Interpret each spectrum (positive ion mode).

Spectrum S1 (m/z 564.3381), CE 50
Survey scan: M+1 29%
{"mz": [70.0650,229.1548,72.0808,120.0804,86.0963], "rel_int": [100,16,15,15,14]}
Small ions: 120.0804 C8H10N+, 86.0963 C5H12N+, 72.0808 C4H10N+, 70.0650 C4H8N+. Formula: undetermined. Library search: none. tR 219 s.

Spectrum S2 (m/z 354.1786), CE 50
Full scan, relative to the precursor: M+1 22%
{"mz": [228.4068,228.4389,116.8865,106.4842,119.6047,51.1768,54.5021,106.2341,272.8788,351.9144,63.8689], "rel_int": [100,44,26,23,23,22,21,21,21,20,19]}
Composition C15H29KN3O4+; not identified further. Another ion of the same compound would help confirm this. Much of the strong signal is not assigned to this ion. tR 219 s.

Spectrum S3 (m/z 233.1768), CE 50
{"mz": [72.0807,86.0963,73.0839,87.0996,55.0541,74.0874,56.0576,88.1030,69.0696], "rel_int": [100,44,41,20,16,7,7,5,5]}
Tentatively ValylIsoleucine, CCC(C)C(NC(=O)C(N)C(C)C)C(=O)O or a related isomer (C11H22N2O3, [M+H]+). Likely class: Carboxylic acids and derivatives. What was isolated is the M+2 isotope of that ion. The spectrum may be mixed. tR 220 s.

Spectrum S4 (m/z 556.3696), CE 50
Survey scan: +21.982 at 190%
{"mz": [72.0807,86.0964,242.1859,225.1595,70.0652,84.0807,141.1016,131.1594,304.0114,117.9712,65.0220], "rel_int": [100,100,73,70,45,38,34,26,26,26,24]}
Small ions: 86.0964 C5H12N+, 84.0807 C5H10N+, 72.0807 C4H10N+, 70.0652 C4H8N+. Formula: undetermined. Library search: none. tR 220 s.

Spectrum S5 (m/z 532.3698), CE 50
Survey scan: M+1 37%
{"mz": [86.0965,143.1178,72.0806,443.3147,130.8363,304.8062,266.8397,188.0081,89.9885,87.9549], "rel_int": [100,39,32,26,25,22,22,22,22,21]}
Small ions: 143.1178 C7H15N2O+, 86.0965 C5H12N+, 72.0806 C4H10N+. Formula: undetermined. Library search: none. tR 220 s.

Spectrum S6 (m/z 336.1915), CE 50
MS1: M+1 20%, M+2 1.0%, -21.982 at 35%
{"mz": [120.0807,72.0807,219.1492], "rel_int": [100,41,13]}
Ion C17H26N3O4+, likely [M+H]+ of C17H25N3O4; structure open. tR 221 s.
Peak formulas, by exact mass: 72.0807 C4H10N+; 120.0807 C8H10N+; 219.1492 C13H19N2O+
Ranked candidates for C17H25N3O4 [M+H]+: 30% Phe-Val-Ala, CC(NC(=O)C(NC(=O)C(N)Cc1ccccc1)C(C)C)C(=O)O; 9% Val-Phe-Ala, CC(NC(=O)C(Cc1ccccc1)NC(=O)C(N)C(C)C)C(=O)O; 4% Val-Ala-Phe, CC(NC(=O)C(N)C(C)C)C(=O)NC(Cc1ccccc1)C(=O)O; 57% none of these

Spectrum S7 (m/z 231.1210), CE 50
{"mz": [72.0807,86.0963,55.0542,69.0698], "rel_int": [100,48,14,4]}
Small ions: 86.0963 C5H12N+, 72.0807 C4H10N+, 55.0542 C4H7+. Formula: undetermined. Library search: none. The spectrum may be mixed. tR 221 s.

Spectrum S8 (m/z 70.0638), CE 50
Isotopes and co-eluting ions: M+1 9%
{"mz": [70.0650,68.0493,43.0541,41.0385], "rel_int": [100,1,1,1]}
Tentative composition C4H8N+. tR 221 s.
Peak formulas, by exact mass: 41.0385 C3H5+ loss of CH3N; 43.0541 C3H7+ loss of HCN; 70.0650 C4H8N+ (precursor)

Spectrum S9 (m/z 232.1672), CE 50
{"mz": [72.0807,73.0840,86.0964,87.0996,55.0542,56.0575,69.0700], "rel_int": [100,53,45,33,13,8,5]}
Small ions: 86.0964 C5H12N+, 72.0807 C4H10N+, 55.0542 C4H7+. Formula: undetermined. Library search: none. The spectrum may be mixed. tR 222 s.

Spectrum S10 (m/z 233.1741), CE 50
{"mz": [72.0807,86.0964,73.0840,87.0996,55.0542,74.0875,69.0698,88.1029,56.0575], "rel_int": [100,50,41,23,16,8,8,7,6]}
Small ions: 86.0964 C5H12N+, 72.0807 C4H10N+, 69.0698 C5H9+, 55.0542 C4H7+. Formula: undetermined. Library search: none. The spectrum may be mixed. tR 222 s.

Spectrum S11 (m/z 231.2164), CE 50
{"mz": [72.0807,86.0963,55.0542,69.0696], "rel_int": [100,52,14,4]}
Small ions: 86.0963 C5H12N+, 72.0807 C4H10N+. Formula: undetermined. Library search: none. The spectrum may be mixed. tR 222 s.

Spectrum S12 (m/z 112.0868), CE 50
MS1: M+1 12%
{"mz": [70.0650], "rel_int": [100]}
Composition C5H10N3+; not identified further. May be an in-source fragment. tR 222 s.
Peak formulas, by exact mass: 70.0650 C4H8N+ loss of CH2N2

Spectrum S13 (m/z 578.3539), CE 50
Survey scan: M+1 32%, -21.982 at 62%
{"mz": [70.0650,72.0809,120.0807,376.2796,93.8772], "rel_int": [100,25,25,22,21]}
Tentative composition C29H48N5O7+. tR 222 s.
Peak formulas, by exact mass: 70.0650 C4H8N+; 72.0809 C4H10N+; 120.0807 C8H10N+; 376.2796 C18H38N3O5+

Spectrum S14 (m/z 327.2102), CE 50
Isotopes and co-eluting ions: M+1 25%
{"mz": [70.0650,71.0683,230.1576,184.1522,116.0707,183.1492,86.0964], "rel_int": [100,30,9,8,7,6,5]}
Ion C16H28N3O4+, likely [M+H]+ of C16H27N3O4; structure open. What was isolated is the M+1 isotope of that ion. tR 222 s.

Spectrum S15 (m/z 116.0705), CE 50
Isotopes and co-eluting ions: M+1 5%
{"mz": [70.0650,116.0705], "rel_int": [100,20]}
Ion C5H10NO2+, likely [M+H]+ of C5H9NO2; structure open. This scan alone may not settle the call. tR 223 s.
Peak formulas, by exact mass: 70.0650 C4H8N+ loss of CH2O2; 116.0705 C5H10NO2+ (precursor)
Ranked candidates for C5H9NO2 [M+H]+: 23% Proline, O=C(O)C1CCCN1; 77% none of these

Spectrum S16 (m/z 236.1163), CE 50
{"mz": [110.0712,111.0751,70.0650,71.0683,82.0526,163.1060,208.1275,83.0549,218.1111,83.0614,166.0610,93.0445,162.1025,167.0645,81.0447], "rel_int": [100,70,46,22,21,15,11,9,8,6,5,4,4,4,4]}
Small ions: 110.0712 C5H8N3+, 70.0650 C4H8N+. Formula: undetermined. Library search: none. The spectrum may be mixed. tR 223 s.

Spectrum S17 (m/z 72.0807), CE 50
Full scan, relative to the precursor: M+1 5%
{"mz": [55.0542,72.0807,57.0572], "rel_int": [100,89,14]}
Composition C4H10N+; not identified further. May be an in-source fragment. tR 223 s.
Peak formulas, by exact mass: 55.0542 C4H7+ loss of NH3; 72.0807 C4H10N+ (precursor)

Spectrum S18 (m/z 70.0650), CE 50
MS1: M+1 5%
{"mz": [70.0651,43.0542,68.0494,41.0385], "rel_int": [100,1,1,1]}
Composition C4H8N+; not identified further. tR 224 s.
Peak formulas, by exact mass: 41.0385 C3H5+ loss of CH3N; 43.0542 C3H7+ loss of HCN; 70.0651 C4H8N+ (precursor)

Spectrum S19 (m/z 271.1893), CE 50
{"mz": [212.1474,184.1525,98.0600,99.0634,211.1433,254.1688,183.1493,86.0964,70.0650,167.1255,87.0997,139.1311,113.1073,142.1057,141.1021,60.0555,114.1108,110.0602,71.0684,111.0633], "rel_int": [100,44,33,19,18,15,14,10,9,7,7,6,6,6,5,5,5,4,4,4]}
Small ions: 113.1073 C6H13N2+, 86.0964 C5H12N+, 70.0650 C4H8N+. Formula: undetermined. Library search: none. The spectrum may be mixed. tR 224 s.

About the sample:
Acquired on: Thermo Orbitrap Exploris 240
Run type: pooled QC
Run details: material: Bacterial cells
Project: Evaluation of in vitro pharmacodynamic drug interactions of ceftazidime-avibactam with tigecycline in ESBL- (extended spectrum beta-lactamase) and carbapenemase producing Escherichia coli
